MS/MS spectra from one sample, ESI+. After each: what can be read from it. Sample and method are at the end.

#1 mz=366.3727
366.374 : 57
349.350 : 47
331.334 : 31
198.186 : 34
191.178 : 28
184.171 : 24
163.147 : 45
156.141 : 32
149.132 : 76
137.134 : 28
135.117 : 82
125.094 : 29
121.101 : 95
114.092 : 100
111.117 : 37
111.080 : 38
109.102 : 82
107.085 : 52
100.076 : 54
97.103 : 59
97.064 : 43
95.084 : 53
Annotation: Tentatively the lipid FA 24:1 amide (C24H47NO, [M+H]+). Estimated probability 0.52. RT = 8.9 min.
Assigned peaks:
  m/z 366.374 C24H48NO+ (precursor)
  m/z 331.334 C24H43+ (loss of H2O + NH3)
  m/z 163.147 C12H19+
  m/z 149.132 C11H17+
  m/z 135.117 C10H15+
  m/z 121.101 C9H13+
  m/z 114.092 C6H12NO+
  m/z 111.117 C8H15+
  m/z 111.080 C7H11O+
  m/z 109.102 C8H13+
  m/z 107.085 C8H11+
  m/z 100.076 C5H10NO+
  m/z 97.064 C6H9O+

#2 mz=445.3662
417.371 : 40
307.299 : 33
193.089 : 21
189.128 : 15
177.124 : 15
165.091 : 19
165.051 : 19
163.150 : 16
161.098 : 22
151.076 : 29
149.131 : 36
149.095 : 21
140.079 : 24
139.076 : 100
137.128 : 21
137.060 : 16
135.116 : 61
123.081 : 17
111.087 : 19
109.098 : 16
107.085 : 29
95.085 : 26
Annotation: Best ion formula, uncertain: C29H49O3+. Estimated probability 0.59. RT = 9.0 min.
Assigned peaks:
  m/z 417.371 C28H49O2+ (loss of CO)
  m/z 307.299 C21H39O+
  m/z 189.128 C13H17O+
  m/z 165.091 C10H13O2+
  m/z 151.076 C9H11O2+
  m/z 149.095 C10H13O+
  m/z 139.076 C8H11O2+
  m/z 137.060 C8H9O2+
  m/z 135.116 C10H15+
  m/z 123.081 C8H11O+
  m/z 107.085 C8H11+
  m/z 95.085 C7H11+

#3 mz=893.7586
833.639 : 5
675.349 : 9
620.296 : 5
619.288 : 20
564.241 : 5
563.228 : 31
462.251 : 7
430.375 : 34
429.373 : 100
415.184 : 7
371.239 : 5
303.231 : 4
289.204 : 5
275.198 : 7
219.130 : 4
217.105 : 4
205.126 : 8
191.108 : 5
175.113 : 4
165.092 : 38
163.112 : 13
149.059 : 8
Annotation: Best ion formula, uncertain: C58H101O6+. Likely class: Glycerolipids. Estimated probability 0.85. RT = 9.1 min.
Assigned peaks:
  m/z 429.373 C29H49O2+
  m/z 371.239 C27H31O+
  m/z 303.231 C20H31O2+
  m/z 165.092 C10H13O2+
  m/z 163.112 C11H15O+
  m/z 149.059 C9H9O2+

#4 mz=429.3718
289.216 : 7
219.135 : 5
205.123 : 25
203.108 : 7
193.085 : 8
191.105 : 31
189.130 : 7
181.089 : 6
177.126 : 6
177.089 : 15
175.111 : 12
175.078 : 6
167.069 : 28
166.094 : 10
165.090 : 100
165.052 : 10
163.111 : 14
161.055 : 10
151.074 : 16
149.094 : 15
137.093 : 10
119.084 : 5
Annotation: Ion formula C29H49O2+; adduct and structure open. Likely class: Prenol lipids. This scan alone may not settle the call. Estimated probability 0.94. RT = 9.1 min.
Assigned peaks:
  m/z 289.216 C19H29O2+
  m/z 175.111 C12H15O+
  m/z 165.090 C10H13O2+
  m/z 163.111 C11H15O+
  m/z 151.074 C9H11O2+
Ranked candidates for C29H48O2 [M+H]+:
  C=C(C)CCCC(C)CCCC(C)CCCC1(C)CCc2c(C)c(O)c(C)c(C)c2O1, p=0.30
  C=C(C)C(CCC(C)CCCC(C)C)CCC1(C)CCc2c(C)c(O)c(C)c(C)c2O1, p=0.03
  something else, p=0.67

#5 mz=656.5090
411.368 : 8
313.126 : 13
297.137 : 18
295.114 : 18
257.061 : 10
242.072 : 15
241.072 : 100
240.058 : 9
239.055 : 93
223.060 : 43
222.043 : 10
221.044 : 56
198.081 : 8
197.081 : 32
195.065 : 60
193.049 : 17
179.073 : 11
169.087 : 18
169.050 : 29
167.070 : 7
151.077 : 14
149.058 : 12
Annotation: Best ion formula, uncertain: C37H70NO8+. Estimated probability 0.51. RT = 9.2 min.
Assigned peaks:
  m/z 239.055 C11H11O6+
  m/z 223.060 C11H11O5+
  m/z 221.044 C11H9O5+
  m/z 197.081 C10H13O4+
  m/z 195.065 C10H11O4+
  m/z 193.049 C10H9O4+
  m/z 179.073 C13H9N+•
  m/z 169.050 C8H9O4+
  m/z 167.070 C9H11O3+

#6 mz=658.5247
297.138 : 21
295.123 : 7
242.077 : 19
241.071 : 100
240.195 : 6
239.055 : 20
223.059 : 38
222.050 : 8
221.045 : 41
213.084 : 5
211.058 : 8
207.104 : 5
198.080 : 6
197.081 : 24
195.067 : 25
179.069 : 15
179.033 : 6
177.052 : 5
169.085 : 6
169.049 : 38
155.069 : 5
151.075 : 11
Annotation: Best ion formula, uncertain: C37H72NO8+. Estimated probability 0.55. RT = 9.2 min.
Assigned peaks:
  m/z 241.071 C11H13O6+
  m/z 240.195 C14H26NO2+
  m/z 239.055 C11H11O6+
  m/z 223.059 C11H11O5+
  m/z 221.045 C11H9O5+
  m/z 197.081 C10H13O4+
  m/z 195.067 C13H9NO+•
  m/z 179.033 C9H7O4+
  m/z 169.085 C9H13O3+
  m/z 169.049 C8H9O4+
  m/z 155.069 C8H11O3+
  m/z 151.075 C9H11O2+

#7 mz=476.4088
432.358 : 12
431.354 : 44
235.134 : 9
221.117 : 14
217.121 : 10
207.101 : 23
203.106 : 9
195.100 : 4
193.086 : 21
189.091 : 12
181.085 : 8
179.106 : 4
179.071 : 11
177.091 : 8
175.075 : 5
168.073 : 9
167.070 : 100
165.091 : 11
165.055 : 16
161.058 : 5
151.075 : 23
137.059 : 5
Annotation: Best ion formula, uncertain: C30H54NO3+. This scan alone may not settle the call. Estimated probability 0.81. RT = 9.2 min.
Assigned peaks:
  m/z 221.117 C13H17O3+
  m/z 217.121 C14H17O2+
  m/z 207.101 C12H15O3+
  m/z 203.106 C13H15O2+
  m/z 193.086 C11H13O3+
  m/z 189.091 C12H13O2+
  m/z 181.085 C10H13O3+
  m/z 179.106 C11H15O2+
  m/z 179.071 C10H11O3+
  m/z 177.091 C11H13O2+
  m/z 175.075 C11H11O2+
  m/z 167.070 C9H11O3+
  m/z 165.091 C10H13O2+
  m/z 165.055 C9H9O3+
  m/z 151.075 C9H11O2+

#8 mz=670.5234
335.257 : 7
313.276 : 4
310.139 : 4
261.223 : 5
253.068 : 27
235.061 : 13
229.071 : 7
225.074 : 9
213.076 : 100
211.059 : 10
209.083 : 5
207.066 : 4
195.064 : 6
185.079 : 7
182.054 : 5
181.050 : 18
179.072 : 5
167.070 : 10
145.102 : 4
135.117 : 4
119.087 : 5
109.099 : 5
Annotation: Best ion formula, uncertain: C38H72NO8+. Estimated probability 0.51. RT = 9.3 min.
Assigned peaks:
  m/z 335.257 C21H35O3+
  m/z 229.071 C10H13O6+
  m/z 213.076 C10H13O5+
  m/z 211.059 C10H11O5+
  m/z 195.064 C10H11O4+
  m/z 181.050 C9H9O4+
  m/z 167.070 C9H11O3+
  m/z 145.102 C11H13+
  m/z 135.117 C10H15+

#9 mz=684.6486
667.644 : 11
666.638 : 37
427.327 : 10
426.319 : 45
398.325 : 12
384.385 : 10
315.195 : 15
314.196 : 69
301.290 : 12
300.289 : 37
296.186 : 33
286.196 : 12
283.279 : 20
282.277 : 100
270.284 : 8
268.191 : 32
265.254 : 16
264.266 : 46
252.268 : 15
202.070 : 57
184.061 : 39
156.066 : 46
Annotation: Likely formula C42H85NO5 ([M+H]+, ion C42H86NO5+). RT = 9.3 min

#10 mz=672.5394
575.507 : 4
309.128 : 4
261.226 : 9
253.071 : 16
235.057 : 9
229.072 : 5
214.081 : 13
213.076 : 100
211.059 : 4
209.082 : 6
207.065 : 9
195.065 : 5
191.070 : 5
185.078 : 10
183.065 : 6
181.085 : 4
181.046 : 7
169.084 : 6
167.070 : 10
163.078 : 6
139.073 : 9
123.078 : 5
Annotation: Best ion formula, uncertain: C38H74NO8+. Estimated probability 0.72. RT = 9.3 min.
Assigned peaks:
  m/z 253.071 C12H13O6+
  m/z 213.076 C10H13O5+
  m/z 211.059 C10H11O5+
  m/z 207.065 C11H11O4+
  m/z 195.065 C10H11O4+
  m/z 191.070 C11H11O3+
  m/z 183.065 C9H11O4+
  m/z 167.070 C9H11O3+

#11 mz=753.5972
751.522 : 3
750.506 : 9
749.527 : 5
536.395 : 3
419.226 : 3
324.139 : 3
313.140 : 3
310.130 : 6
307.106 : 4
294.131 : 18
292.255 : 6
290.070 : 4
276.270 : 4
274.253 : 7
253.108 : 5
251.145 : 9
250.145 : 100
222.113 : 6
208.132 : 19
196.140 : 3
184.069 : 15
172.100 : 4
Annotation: Tentatively the lipid HexCer 37:4;O2 (C43H77NO8, [M+NH4]+). This scan alone may not settle the call. Estimated probability 0.69. RT = 9.4 min.
Assigned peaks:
  m/z 274.253 C19H32N+
  m/z 253.108 C13H17O5+
  m/z 250.145 C14H20NO3+
  m/z 222.113 C12H16NO3+

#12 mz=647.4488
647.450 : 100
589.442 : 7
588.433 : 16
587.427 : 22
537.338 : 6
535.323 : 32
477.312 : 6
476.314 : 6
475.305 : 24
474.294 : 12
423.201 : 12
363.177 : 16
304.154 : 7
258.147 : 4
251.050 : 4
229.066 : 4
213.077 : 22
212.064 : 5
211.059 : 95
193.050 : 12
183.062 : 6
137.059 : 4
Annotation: Likely formula C36H64O8 ([M+Na]+, ion C36H64NaO8+). Estimated probability 0.81. RT = 9.4 min.
Assigned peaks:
  m/z 647.450 C36H64NaO8+ (precursor)
  m/z 589.442 C34H62NaO6+ (loss of C2H2O2)
  m/z 588.433 C34H61NaO6+•
  m/z 587.427 C34H60NaO6+ (loss of C2H4O2)
  m/z 537.338 C28H50NaO8+
  m/z 535.323 C28H48NaO8+
  m/z 475.305 C26H44NaO6+
  m/z 474.294 C26H43NaO6+•
  m/z 363.177 C18H28NaO6+
  m/z 211.059 C10H11O5+
  m/z 193.050 C10H9O4+
  m/z 183.062 C7H12NaO4+
  m/z 137.059 C8H9O2+

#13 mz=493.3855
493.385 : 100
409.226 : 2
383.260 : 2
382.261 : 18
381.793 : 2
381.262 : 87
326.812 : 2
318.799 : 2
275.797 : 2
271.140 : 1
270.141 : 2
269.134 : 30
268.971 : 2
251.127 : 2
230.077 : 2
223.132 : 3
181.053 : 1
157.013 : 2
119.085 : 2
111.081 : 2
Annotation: Likely formula C28H54O5 ([M+Na]+, ion C28H54NaO5+). Estimated probability 0.83. RT = 9.5 min.
Assigned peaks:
  m/z 493.385 C28H54NaO5+ (precursor)
  m/z 381.262 C20H38NaO5+
  m/z 269.134 C12H22NaO5+
Ranked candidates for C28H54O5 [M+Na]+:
  2-ethylhexyl 6-[6-(2-ethylhexoxy)-6-oxohexoxy]hexanoate, CCCCC(CC)COC(=O)CCCCCOCCCCCC(=O)OCC(CC)CCCC, p=0.21
  CCCCC(CC)COC(=O)CC(OCC(CC)CCCC)C(=O)OCC(CC)CCCC (in silico), p=0.03
  something else, p=0.76

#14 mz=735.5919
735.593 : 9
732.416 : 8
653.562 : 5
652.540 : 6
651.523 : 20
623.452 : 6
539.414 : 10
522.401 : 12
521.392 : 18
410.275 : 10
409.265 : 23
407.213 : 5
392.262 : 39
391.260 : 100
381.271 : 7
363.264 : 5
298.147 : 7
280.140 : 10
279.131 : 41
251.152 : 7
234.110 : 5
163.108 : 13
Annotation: Best ion formula, uncertain: C43H79N2O7+. Estimated probability 0.59. RT = 9.7 min.
Assigned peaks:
  m/z 735.593 C43H79N2O7+ (precursor)
  m/z 653.562 C42H73N2O3+ (loss of CH6O4)
  m/z 651.523 C42H69NO4+•
  m/z 522.401 C30H54N2O5+•
  m/z 521.392 C30H53N2O5+
  m/z 391.260 C22H35N2O4+
  m/z 363.264 C21H35N2O3+
  m/z 280.140 C11H22NO7+
  m/z 163.108 C6H15N2O3+

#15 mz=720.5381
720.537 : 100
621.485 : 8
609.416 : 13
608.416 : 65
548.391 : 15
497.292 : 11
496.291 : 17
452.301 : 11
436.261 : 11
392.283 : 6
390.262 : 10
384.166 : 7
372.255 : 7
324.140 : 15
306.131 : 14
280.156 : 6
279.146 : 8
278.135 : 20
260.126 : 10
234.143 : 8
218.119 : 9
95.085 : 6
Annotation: Small ions: 95.085 C7H11+. RT = 9.8 min

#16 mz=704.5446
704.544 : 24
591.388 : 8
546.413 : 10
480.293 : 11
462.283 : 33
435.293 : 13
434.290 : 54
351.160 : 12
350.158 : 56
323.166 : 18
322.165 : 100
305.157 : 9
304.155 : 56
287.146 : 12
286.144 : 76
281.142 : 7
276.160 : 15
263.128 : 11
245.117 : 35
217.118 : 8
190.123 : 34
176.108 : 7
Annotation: Formula candidates: C42H74NO7+ 0.83. Top candidate: [M+H]+ of C42H73NO7. Assuming C42H74NO7+: fragments: 546.413 C33H56NO5+, 480.293 C26H42NO7+, 462.283 C26H40NO6+, 434.290 C25H40NO5+, 350.158 C18H24NO6+, 322.165 C17H24NO5+, 304.155 C17H22NO4+, 286.144 C17H20NO3+, 276.160 C16H22NO3+, 263.128 C15H19O4+, 245.117 C15H17O3+, 190.123 C12H16NO+, 176.108 C11H14NO+. RT = 10.1 min

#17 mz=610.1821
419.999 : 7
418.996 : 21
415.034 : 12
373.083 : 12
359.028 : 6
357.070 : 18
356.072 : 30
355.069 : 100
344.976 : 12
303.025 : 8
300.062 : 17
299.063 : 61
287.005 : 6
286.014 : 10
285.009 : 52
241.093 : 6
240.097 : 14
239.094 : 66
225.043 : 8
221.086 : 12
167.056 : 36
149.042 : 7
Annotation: Reads as siloxane background ion. Estimated probability 0.95. RT = 10.1 min

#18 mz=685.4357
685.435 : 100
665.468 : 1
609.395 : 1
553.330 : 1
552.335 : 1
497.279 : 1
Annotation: Best ion formula, uncertain: C42H63NaO4P+. Another ion of the same compound would help confirm this. RT = 10.2 min

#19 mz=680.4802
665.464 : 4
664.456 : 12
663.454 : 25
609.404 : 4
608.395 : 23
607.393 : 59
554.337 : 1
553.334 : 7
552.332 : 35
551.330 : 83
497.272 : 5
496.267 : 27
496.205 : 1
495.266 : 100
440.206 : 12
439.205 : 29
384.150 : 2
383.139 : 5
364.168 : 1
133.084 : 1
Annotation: Likely Tris(2,4-di-tert-butylphenyl)phosphate, CC(C)(C)c1ccc(OP(=O)(Oc2ccc(C(C)(C)C)cc2C(C)(C)C)Oc2ccc(C(C)(C)C)cc2C(C)(C)C)c(C(C)(C)C)c1 (C42H63O4P, [M+NH4]+). Likely class: Organic phosphoric acids and derivatives. Estimated probability 0.80. RT = 10.3 min.
Assigned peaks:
  m/z 663.454 C42H64O4P+ (loss of NH3)
  m/z 607.393 C38H56O4P+ (loss of C4H11N)
  m/z 551.330 C34H48O4P+
  m/z 495.266 C30H40O4P+
  m/z 439.205 C26H32O4P+
  m/z 383.139 C22H24O4P+
Ranked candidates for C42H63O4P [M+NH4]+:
  Tris(2,4-di-tert-butylphenyl)phosphate, CC(C)(C)c1ccc(OP(=O)(Oc2ccc(C(C)(C)C)cc2C(C)(C)C)Oc2ccc(C(C)(C)C)cc2C(C)(C)C)c(C(C)(C)C)c1, p=0.80
  something else, p=0.20

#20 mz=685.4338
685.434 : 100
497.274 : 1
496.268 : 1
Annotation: Likely Tris(2,4-di-tert-butylphenyl)phosphate, CC(C)(C)c1ccc(OP(=O)(Oc2ccc(C(C)(C)C)cc2C(C)(C)C)Oc2ccc(C(C)(C)C)cc2C(C)(C)C)c(C(C)(C)C)c1 (C42H63O4P, [M+Na]+). Likely class: Organic phosphoric acids and derivatives. Another ion of the same compound would help confirm this. Estimated probability 0.75. RT = 10.3 min.
Assigned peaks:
  m/z 685.434 C42H63NaO4P+ (precursor)
  m/z 496.268 C28H42NaO4P+•

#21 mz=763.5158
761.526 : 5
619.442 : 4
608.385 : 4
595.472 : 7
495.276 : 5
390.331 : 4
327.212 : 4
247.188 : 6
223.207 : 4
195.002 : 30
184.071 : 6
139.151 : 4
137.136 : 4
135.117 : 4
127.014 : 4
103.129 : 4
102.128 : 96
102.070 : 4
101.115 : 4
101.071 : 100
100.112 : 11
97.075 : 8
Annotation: Small ions: 102.128 C6H16N+, 101.071 C4H9N2O+, 100.112 C6H14N+. RT = 10.3 min

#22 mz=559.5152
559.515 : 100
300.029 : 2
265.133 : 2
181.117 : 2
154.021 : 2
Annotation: Ion formula C34H68N2NaO2+; adduct and structure open. Another ion of the same compound would help confirm this. RT = 10.4 min

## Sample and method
Source: Atta texana
Acquired on: maXis
Sample: setting: fungus garden layer A; extract: dichloromethane-methanol (2:1); material: fungus garden; method: C18 reversed phase LC, maXis Q-TOF, ESI positive
Title: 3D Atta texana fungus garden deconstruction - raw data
